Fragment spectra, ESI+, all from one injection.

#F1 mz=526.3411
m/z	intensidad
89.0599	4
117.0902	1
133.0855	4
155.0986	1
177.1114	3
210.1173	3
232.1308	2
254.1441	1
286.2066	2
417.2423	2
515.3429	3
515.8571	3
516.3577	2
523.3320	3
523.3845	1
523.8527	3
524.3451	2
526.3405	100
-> Fragments with one fitting formula: 133.0855 C6H13O3+, 89.0599 C4H9O2+. Possible markers: 133.0855 (polyethylene glycol unit), 89.0599 (polyethylene glycol unit). No formula scored well. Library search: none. RT 414 s.

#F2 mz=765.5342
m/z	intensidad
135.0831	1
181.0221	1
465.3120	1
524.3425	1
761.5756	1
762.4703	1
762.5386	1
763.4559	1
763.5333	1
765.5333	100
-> Ion formula probably C38H78NaO13+. This ion alone may not settle the call. RT 414 s.

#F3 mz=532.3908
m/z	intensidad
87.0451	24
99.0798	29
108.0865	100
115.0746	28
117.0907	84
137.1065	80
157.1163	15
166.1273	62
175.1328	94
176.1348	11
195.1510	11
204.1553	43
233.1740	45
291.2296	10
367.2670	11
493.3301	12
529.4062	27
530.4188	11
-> Fragments with one fitting formula: 137.1065 C8H13N2+, 117.0907 C6H13O2+. No formula scored well. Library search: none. RT 414 s.
